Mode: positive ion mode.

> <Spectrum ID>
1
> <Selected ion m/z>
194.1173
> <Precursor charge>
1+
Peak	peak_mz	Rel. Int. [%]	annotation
1	58.0656	19	C3H8N+ (loss of C8H8O2)
2	84.9598	2
3	95.0489	2
4	107.0489	3	C7H7O+ (loss of C4H9NO)
5	111.9679	2
6	135.0440	66	C8H7O2+ (loss of C3H9N)
7	136.0470	2
8	137.0592	2
9	194.1174	100	precursor
Result: Tentatively (4-carboxyphenyl)methyl-trimethylazanium, C[N+](C)(C)Cc1ccc(C(=O)O)cc1 (C11H16NO2, [M]+). tR 340 s.
Candidates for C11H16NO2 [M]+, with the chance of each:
- (4-carboxyphenyl)methyl-trimethylazanium, C[N+](C)(C)Cc1ccc(C(=O)O)cc1: 57%
- (3-carboxyphenyl)methyl-trimethylazanium, C[N+](C)(C)Cc1cccc(C(=O)O)c1: 6%
- something else: 37%

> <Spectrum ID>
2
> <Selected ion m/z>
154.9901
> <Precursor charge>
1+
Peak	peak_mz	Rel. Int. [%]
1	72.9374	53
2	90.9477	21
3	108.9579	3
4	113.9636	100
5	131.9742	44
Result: Reads as inorganic or metal-containing ion. tR 341 s.

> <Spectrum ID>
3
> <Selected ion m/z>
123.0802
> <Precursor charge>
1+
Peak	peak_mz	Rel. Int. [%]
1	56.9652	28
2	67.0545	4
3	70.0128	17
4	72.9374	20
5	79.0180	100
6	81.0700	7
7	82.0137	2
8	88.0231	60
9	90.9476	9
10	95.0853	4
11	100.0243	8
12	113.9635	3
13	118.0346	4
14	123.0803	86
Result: Likely formula C8H10O ([M+H]+, ion C8H11O+). tR 343 s.

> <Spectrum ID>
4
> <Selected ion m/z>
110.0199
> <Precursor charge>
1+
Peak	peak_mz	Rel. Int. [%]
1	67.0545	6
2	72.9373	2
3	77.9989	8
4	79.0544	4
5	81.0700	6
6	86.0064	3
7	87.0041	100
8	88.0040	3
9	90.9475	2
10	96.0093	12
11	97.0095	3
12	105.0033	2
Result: Not annotated. tR 356 s.

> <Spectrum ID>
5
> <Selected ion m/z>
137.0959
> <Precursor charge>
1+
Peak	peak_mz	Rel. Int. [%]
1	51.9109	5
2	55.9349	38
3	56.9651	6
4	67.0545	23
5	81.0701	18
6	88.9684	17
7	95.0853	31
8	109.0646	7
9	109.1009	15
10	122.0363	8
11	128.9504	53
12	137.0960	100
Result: Composition C9H13O+; not identified further. tR 357 s.

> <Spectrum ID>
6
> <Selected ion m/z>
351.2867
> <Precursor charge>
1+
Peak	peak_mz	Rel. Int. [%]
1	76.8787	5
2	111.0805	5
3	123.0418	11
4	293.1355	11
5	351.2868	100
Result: Ion formula probably C20H40NaO3+. tR 365 s.

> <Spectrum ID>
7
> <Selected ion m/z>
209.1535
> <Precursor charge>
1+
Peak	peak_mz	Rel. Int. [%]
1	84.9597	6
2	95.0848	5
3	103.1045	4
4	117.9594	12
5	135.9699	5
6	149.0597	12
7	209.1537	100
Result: Composition C13H21O2+; not identified further. A better scan would help confirm this. tR 369 s.

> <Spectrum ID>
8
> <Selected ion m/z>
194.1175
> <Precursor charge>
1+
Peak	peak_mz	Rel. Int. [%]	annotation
1	58.0656	19	C3H8N+ (loss of C8H8O2)
2	107.0494	3	C7H7O+ (loss of C4H9NO)
3	111.9680	3
4	135.0440	61	C8H7O2+ (loss of C3H9N)
5	136.0473	3
6	137.0964	1
7	171.0324	1
8	189.0430	2
9	194.1175	100	precursor
Result: Tentatively (4-carboxyphenyl)methyl-trimethylazanium, C[N+](C)(C)Cc1ccc(C(=O)O)cc1 (C11H16NO2, [M]+). tR 370 s.
Candidates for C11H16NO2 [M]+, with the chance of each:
- (4-carboxyphenyl)methyl-trimethylazanium, C[N+](C)(C)Cc1ccc(C(=O)O)cc1: 57%
- (3-carboxyphenyl)methyl-trimethylazanium, C[N+](C)(C)Cc1cccc(C(=O)O)c1: 6%
- something else: 37%

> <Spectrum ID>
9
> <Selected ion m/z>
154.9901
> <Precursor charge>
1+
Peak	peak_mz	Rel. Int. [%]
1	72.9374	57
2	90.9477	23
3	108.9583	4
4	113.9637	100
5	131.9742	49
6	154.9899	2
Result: Reads as inorganic or metal-containing ion. tR 371 s.

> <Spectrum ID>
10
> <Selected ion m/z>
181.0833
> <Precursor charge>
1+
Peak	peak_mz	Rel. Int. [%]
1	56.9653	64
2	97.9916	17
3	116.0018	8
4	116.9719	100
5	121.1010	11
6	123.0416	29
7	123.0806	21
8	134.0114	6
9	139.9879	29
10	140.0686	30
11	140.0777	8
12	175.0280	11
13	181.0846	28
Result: Ion formula probably C8H14NaO3+. This spectrum alone may not be enough to confirm it. Some main peaks are unassigned, so the spectrum may be mixed. tR 373 s.

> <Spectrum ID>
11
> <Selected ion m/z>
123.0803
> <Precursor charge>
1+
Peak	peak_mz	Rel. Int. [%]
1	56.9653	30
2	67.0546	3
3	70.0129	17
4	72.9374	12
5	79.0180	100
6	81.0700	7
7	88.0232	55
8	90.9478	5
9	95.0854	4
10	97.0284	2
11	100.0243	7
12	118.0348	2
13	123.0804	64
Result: Likely formula C8H10O ([M+H]+, ion C8H11O+). tR 374 s.

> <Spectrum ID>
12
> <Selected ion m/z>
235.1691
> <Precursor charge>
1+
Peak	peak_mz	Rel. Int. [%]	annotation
1	57.0704	21	C4H9+ (loss of C11H14O2)
2	65.9589	2
3	83.0136	2	C4H3O2+ (loss of C11H20)
4	84.9597	4
5	110.0520	2
6	118.0711	2
7	163.0749	3	C10H11O2+ (loss of C5H12)
8	179.1067	24	C11H15O2+ (loss of C4H8)
9	235.1692	100	precursor
Result: Likely 3,5-Ditert-butyl-4-hydroxybenzaldehyde, CC(C)(C)c1cc(C=O)cc(C(C)(C)C)c1O (C15H22O2, [M+H]+). tR 374 s.
Candidates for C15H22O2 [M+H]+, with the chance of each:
- 3,5-Ditert-butyl-4-hydroxybenzaldehyde, CC(C)(C)c1cc(C=O)cc(C(C)(C)C)c1O: 73%
- 3,5-Di-tert-butylsalicylaldehyde, CC(C)(C)c1cc(C=O)c(O)c(C(C)(C)C)c1: 20%
- something else: 7%

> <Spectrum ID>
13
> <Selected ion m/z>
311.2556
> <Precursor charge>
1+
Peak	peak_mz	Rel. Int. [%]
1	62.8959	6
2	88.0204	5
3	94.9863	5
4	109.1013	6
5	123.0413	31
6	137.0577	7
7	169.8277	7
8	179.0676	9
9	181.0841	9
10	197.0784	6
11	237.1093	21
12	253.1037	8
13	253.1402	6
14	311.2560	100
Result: A weak lead: MG O-14:0, C17H36O3, [M+Na]+. tR 380 s.

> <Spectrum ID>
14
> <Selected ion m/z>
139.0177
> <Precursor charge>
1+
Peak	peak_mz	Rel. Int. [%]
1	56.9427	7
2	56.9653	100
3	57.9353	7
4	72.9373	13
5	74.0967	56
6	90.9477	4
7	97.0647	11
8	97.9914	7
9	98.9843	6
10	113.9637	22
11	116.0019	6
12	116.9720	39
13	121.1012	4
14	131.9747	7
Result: Reads as inorganic or metal-containing ion. A better scan would help confirm this. tR 385 s.

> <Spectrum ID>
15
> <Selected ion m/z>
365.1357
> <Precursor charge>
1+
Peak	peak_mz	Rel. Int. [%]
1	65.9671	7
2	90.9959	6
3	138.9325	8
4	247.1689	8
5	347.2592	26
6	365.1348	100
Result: Ion formula probably C20H22NaO5+. A better scan would help confirm this. tR 386 s.

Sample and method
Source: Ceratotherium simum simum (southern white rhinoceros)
Mass spectrometer: Q Exactive
This injection: sex: female; latitude and longitude as deposited: 32.88 N, 117.23 W; material: feces; extract: methanol-water (1:1); health: healthy; setting: zoo; method: C18 reverse phase, positive ESI, Q Exactive
Title: SD Zoo - Rhino fecal samples 2019
